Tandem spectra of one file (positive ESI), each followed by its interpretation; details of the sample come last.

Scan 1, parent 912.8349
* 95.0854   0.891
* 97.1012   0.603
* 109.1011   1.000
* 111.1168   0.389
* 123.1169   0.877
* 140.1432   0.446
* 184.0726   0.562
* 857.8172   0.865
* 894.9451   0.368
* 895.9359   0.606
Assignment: Small ions: 140.1432 C9H18N+, 123.1169 C9H15+, 111.1168 C8H15+, 109.1011 C8H13+, 97.1012 C7H13+, 95.0854 C7H11+. Retention 72.5 min.

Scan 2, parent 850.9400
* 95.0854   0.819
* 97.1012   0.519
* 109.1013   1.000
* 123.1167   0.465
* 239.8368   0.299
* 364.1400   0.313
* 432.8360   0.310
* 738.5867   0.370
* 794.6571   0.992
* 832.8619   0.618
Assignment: Small ions: 123.1167 C9H15+, 109.1013 C8H13+, 97.1012 C7H13+, 95.0854 C7H11+. Retention 72.5 min.

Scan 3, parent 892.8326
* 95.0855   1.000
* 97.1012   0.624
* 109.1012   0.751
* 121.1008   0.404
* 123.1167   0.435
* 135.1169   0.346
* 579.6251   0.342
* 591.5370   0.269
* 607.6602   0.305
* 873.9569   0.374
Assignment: Best ion formula, uncertain: C56H110NO6+. Likely class: Glycerolipids. Estimated probability 0.88. Retention 72.5 min.
Annotated peaks: m/z 95.0855 C7H11+; m/z 97.1012 C7H13+; m/z 109.1012 C8H13+; m/z 121.1008 C9H13+; m/z 123.1167 C9H15+; m/z 135.1169 C10H15+; m/z 591.5370 C38H71O4+

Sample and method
Sample origin: Homo sapiens
Acquired on: LTQ Orbitrap Velos
Sample: material: primary human airway epithelial cells; time: 0 h; treatment: icMERS-CoV infection; method: lipidomics LC-MS/MS positive mode, HSS T3 column, LTQ Orbitrap Velos
Data set: Primary human airway epithelial cells lipidome response to an icMERS coronavirus MHAE003
